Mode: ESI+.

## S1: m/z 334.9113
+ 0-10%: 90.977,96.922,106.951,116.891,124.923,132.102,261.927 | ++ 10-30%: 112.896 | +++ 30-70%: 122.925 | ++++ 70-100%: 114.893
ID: Reads as inorganic or metal-containing ion. Observed at 14 s.

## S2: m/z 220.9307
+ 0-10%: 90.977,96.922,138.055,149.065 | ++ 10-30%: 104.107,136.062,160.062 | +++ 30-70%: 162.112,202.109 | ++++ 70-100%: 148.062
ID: No confident formula. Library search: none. Observed at 14 s.

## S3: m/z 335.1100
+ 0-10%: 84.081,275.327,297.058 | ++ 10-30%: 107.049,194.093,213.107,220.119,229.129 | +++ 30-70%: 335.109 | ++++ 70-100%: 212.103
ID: Tentative composition C12H24KO8+. This ion alone may not settle the call. Observed at 27 s.

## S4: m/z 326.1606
+ 0-10%: 74.882,202.109 [C10H12N5+ loss of C7H8O2],303.759,313.187,320.234 | ++ 10-30%: 107.049 [C7H7O+],148.062 [C6H6N5+ loss of C11H14O2],221.122 | +++ 30-70%: 326.161 [C17H20N5O2+ (precursor)] | ++++ 70-100%: 220.119 [C10H14N5O+ loss of C7H6O]
ID: Tentative composition C17H20N5O2+. Observed at 33 s.
Candidates for C17H19N5O2 [M+H]+, with the chance of each: 4-[[[9-(oxan-2-yl)purin-6-yl]amino]methyl]phenol, Oc1ccc(CNc2ncnc3c2ncn3C2CCCCO2)cc1 (0.25) | 2-[[[9-(oxan-2-yl)purin-6-yl]amino]methyl]phenol, Oc1ccccc1CNc1ncnc2c1ncn2C1CCCCO1 (0.03) | other (0.72)

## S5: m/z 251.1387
+ 0-10%: 100.075 [C5H10NO+ loss of C8H9NO2],152.091 | ++ 10-30%: 55.055 [C4H7+ loss of C9H12N2O3],87.044 [C4H7O2+ loss of C9H12N2O],101.060 [C5H9O2+ loss of C8H10N2O],145.097 [C6H13N2O2+ loss of C7H6O],152.070 [C8H10NO2+ loss of C5H9NO] | +++ 30-70%: 107.049 [C7H7O+ loss of C6H12N2O2],146.092 | ++++ 70-100%: 251.138 [C13H19N2O3+ (precursor)]
ID: Tentative composition C13H19N2O3+. Observed at 42 s.

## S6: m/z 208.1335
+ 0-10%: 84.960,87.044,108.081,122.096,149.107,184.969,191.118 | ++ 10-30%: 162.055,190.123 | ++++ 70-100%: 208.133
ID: Tentative composition C12H18NO2+. Observed at 43 s.

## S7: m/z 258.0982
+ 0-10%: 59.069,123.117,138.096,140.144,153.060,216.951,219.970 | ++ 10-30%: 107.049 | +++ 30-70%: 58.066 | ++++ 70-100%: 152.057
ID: Fragments with one fitting formula: 107.049 C7H7O+, 58.066 C3H8N+. No confident formula. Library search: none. Observed at 55 s.

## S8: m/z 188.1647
+ 0-10%: 86.096 [C5H12N+ loss of C5H10O2],114.037,125.096 [C8H13O+ loss of C2H9NO] | ++ 10-30%: 88.112 [C5H14N+ loss of C5H8O2],100.076 [C5H10NO+ loss of C5H12O],142.159 [C9H20N+ loss of CH2O2],146.060 | +++ 30-70%: 101.060 [C5H9O2+ loss of C5H13N],142.032 | ++++ 70-100%: 188.165 [C10H22NO2+ (precursor)]
ID: Tentative composition C10H22NO2+. Observed at 69 s.

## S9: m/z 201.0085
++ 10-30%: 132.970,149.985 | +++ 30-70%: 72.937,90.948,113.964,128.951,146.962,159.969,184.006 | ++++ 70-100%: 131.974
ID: Reads as inorganic or metal-containing ion. Observed at 73 s.

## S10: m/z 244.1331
+ 0-10%: 62.060 [C2H8NO+ loss of C13H10O],84.081 [C5H10N+ loss of C10H8O2],123.117 [C9H15+ loss of C6H3NO2],129.102,203.024,230.113 | ++ 10-30%: 86.096 [C5H12N+ loss of C10H6O2],102.091 [C5H12NO+ loss of C10H6O],229.110 [C14H15NO2+•] | ++++ 70-100%: 244.133 [C15H18NO2+ (precursor)]
ID: The ion is C15H18NO2+. This scan alone may not settle the call. Observed at 100 s.
Candidates for C15H17NO2 [M+H]+, with the chance of each: 4-methoxy-N-(4-methoxyphenyl)-N-methylaniline, COc1ccc(N(C)c2ccc(OC)cc2)cc1 (0.10) | 5,8-dimethoxy-1,2,3,4-tetrahydroacridine, COc1ccc(OC)c2nc3c(cc12)CCCC3 (0.08) | other (0.82)

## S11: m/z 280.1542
+ 0-10%: 55.055 [C4H7+],82.945,90.976,91.889,100.076 [C5H10NO+ loss of C10H12O3],181.105,221.080 [C12H13O4+ loss of C3H9N] | ++ 10-30%: 101.060 [C5H9O2+ loss of C10H13NO2] | +++ 30-70%: 180.102 [C10H14NO2+ loss of C5H8O2] | ++++ 70-100%: 280.154 [C15H22NO4+ (precursor)]
ID: Tentative composition C15H22NO4+. Observed at 133 s.

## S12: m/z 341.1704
++ 10-30%: 90.977,198.076 [C9H12NO4+ loss of C7H13NO2],243.121,260.128 [C15H18NO3+ loss of CH7NO3],288.142 | +++ 30-70%: 200.107 [C13H14NO+ loss of C3H11NO5],245.128 [C14H17N2O2+ loss of C2H8O4],305.150 [C16H21N2O4+ loss of 2 H2O] | ++++ 70-100%: 242.117 [C15H16NO2+ loss of CH9NO4],287.139 [C16H19N2O3+ loss of 3 H2O]
ID: Tentative composition C16H25N2O6+. Observed at 134 s.

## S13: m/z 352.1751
+ 0-10%: 90.977 | ++ 10-30%: 79.054 [C6H7+],81.034 [C5H5O+],95.049 [C6H7O+],107.049 [C7H7O+],123.044 [C7H7O2+],133.065 [C9H9O+],164.070 [C9H10NO2+ loss of C9H16O4],170.081 [C8H12NO3+ loss of C10H14O3] | ++++ 70-100%: 121.065 [C8H9O+]
ID: Likely formula C18H25NO6 ([M+H]+, ion C18H26NO6+). Likely class: Phenols. Observed at 142 s.
Candidates for C18H25NO6 [M+H]+, with the chance of each: CC(O)C(O)C(O)C(O)C=CC=CC(=O)NCCc1ccc(O)cc1 (in silico) (0.21) | other (0.79)

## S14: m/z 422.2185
++ 10-30%: 167.070 [C9H11O3+],257.123,317.180 | +++ 30-70%: 107.049 [C7H7O+],150.077 [C6H8N5+],192.124 [C9H14N5+],210.135 [C9H16N5O+] | ++++ 70-100%: 256.119 [C13H14N5O+ loss of C10H14O2],316.177 [C16H22N5O2+ loss of C7H6O],422.219 [C23H28N5O3+ (precursor)]
ID: Tentative composition C23H28N5O3+. Observed at 157 s.

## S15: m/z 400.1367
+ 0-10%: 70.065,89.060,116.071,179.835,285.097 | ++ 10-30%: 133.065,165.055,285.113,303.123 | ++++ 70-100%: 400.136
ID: Fragments with one fitting formula: 116.071 C5H10NO2+, 89.060 C4H9O2+, 70.065 C4H8N+. Possible markers: 89.060 (polyethylene glycol unit), 70.065 (proline immonium). Tentative formulas, best first: C19H23NNaO7+ 0.49; C14H27NO10P+ 0.23. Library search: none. Observed at 170 s.

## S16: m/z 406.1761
+ 0-10%: 86.097 [C5H12N+],178.084,262.105,287.139 [C16H19N2O3+ loss of C7H5NO],341.090 | ++ 10-30%: 133.065 [C9H9O+],144.081 [C10H10N+],289.098 [C18H13N2O2+ loss of C5H11NO2] | ++++ 70-100%: 261.102 [C17H13N2O+ loss of C6H11NO3],406.176 [C23H24N3O4+ (precursor)]
ID: Likely formula C23H23N3O4 ([M+H]+, ion C23H24N3O4+). Likely class: Carboxylic acids and derivatives. Observed at 185 s.

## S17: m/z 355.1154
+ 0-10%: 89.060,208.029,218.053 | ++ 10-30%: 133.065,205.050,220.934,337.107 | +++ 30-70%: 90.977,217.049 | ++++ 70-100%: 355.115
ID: Fragments with one fitting formula: 89.060 C4H9O2+. Possible markers: 89.060 (polyethylene glycol unit). No confident formula. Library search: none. Observed at 188 s.

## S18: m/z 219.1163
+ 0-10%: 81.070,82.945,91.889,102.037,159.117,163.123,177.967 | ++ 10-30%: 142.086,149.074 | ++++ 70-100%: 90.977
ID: The ion is C9H19N2O2S+. This scan alone may not settle the call. Much of the strong signal is not assigned to this ion. Observed at 188 s.

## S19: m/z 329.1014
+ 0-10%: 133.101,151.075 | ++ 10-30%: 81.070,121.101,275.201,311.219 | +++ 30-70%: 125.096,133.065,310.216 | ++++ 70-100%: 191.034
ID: Tentative composition C18H17O6+. Observed at 196 s.

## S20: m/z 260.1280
++ 10-30%: 81.070 [C6H9+ loss of C9H9NO3],95.085 [C7H11+ loss of C8H7NO3],97.065 [C6H9O+ loss of C9H9NO2],123.044 [C7H7O2+ loss of C8H11NO],123.080 [C8H11O+ loss of C7H7NO2],138.091 [C8H12NO+ loss of C7H6O2],198.149 | +++ 30-70%: 90.977 | ++++ 70-100%: 189.055 [C11H9O3+ loss of C4H9N],260.128 [C15H18NO3+ (precursor)]
ID: Likely formula C15H17NO3 ([M+H]+, ion C15H18NO3+). Observed at 199 s.
Candidates for C15H17NO3 [M+H]+, with the chance of each: O=C(C=CC=Cc1ccc(O)c(O)c1)N1CCCC1 (in silico) (0.23) | other (0.77)

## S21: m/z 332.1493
+ 0-10%: 95.086 [C7H11+] | ++ 10-30%: 107.049 [C7H7O+],123.044 [C7H7O2+],165.054 [C9H9O3+ loss of C9H13NO2],261.090,279.102 [C18H15O3+ loss of 2 H2O + NH3] | +++ 30-70%: 149.060 [C9H9O2+ loss of C9H13NO3],297.112 [C18H17O4+ loss of H2O + NH3],315.122 [C18H19O5+ loss of NH3] | ++++ 70-100%: 133.065 [C9H9O+ loss of C9H13NO4]
ID: Likely formula C18H18O5 ([M+NH4]+, ion C18H22NO5+). Likely class: Furanoid lignans. Observed at 200 s.
Candidates for C18H18O5 [M+NH4]+, with the chance of each: 5-Hydroxyenterolactone, O=C1OCC(Cc2cccc(O)c2)C1Cc1cc(O)cc(O)c1 (0.16) | 4-Hydroxyenterolactone, O=C1OCC(Cc2cccc(O)c2)C1Cc1ccc(O)c(O)c1 (0.09) | 2-Hydroxyenterolactone, O=C1OCC(Cc2cccc(O)c2)C1Cc1cccc(O)c1O (0.04) | other (0.71)

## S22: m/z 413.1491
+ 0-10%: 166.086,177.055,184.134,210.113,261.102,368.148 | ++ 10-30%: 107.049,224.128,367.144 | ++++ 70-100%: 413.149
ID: Losses from the precursor: CH2O2 to 367.144. Fragments with one fitting formula: 107.049 C7H7O+. Tentative formulas, best first: C17H25N4O6S+ 0.37. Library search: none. Observed at 202 s.

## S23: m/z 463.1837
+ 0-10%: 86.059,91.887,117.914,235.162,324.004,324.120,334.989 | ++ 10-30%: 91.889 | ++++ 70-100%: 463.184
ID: The ion is C24H28N2NaO6+. This ion alone may not settle the call. Observed at 206 s.

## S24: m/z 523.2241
+ 0-10%: 356.351 | ++ 10-30%: 91.889,188.071 [C11H10NO2+],295.115,311.139 [C18H19N2O3+],401.157 | +++ 30-70%: 236.107 [C16H14NO+],400.154 [C25H22NO4+ loss of C7H9NO] | ++++ 70-100%: 107.049 [C7H7O+],294.112 [C18H16NO3+]
ID: Tentative composition C32H31N2O5+. Observed at 209 s.

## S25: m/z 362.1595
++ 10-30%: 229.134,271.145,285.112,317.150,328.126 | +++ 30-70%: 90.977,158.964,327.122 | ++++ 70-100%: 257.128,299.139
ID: Losses from the precursor: H2O + NH3 to 327.122. No confident formula. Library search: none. Observed at 218 s.

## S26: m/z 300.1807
+ 0-10%: 89.060 [C4H9O2+],109.101 [C8H13+ loss of C7H13NO5],124.120 | ++ 10-30%: 58.066 [C3H8N+],81.070 [C6H9+],95.085 [C7H11+],112.076 [C6H10NO+ loss of C9H16O4] | +++ 30-70%: 168.138 [C10H18NO+ loss of C5H8O4] | ++++ 70-100%: 86.060 [C4H8NO+],123.117 [C9H15+ loss of C6H11NO5]
ID: Tentative composition C15H26NO5+. Observed at 226 s.

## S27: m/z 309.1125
+ 0-10%: 83.086,121.065 [C8H9O+ loss of C11H8O3],131.049 [C9H7O+ loss of C10H10O3],133.101,148.048 | ++ 10-30%: 123.081 [C8H11O+ loss of C11H6O3],309.112 [C19H17O4+ (precursor)] | +++ 30-70%: 144.081,225.091 [C15H13O2+ loss of C4H4O2] | ++++ 70-100%: 147.044 [C9H7O2+ loss of C10H10O2]
ID: [M+H]+ of C19H16O4; best candidate, uncertain: Bisdemethoxycurcumin, O=C(C=Cc1ccc(O)cc1)CC(=O)C=Cc1ccc(O)cc1. Likely class: Diarylheptanoids. Observed at 227 s.
Candidates for C19H16O4 [M+H]+, with the chance of each: Bisdemethoxycurcumin, O=C(C=Cc1ccc(O)cc1)CC(=O)C=Cc1ccc(O)cc1 (0.63) | other (0.37)

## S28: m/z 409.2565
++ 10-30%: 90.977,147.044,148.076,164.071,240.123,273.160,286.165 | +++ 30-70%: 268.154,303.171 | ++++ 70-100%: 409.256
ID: Tentative composition C21H38NaO6+. This ion alone may not settle the call. Much of the strong signal is not assigned to this ion. Observed at 230 s.

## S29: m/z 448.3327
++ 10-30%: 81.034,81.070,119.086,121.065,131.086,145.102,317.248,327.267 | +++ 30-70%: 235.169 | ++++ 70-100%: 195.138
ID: Fragments with one fitting formula: 145.102 C11H13+, 131.086 C10H11+, 121.065 C8H9O+, 119.086 C9H11+, 81.070 C6H9+, 81.034 C5H5O+. Tentative formulas, best first: C27H47NO2P+ 0.14. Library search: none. Observed at 238 s.

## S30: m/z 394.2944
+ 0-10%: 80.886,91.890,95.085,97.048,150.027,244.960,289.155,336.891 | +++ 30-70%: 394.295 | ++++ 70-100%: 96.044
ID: Fragments with one fitting formula: 96.044 C5H6NO+, 95.085 C7H11+. No confident formula. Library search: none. Observed at 252 s.

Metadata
Organism: Homo sapiens
Acquired on: Q Exactive
Material: stool
Method: positive mode, Q Exactive
Clinical group: schizophrenia
Dataset: Schizophrenia and aging study
Keywords: Metabolomics, Stool, LC/MS
Repository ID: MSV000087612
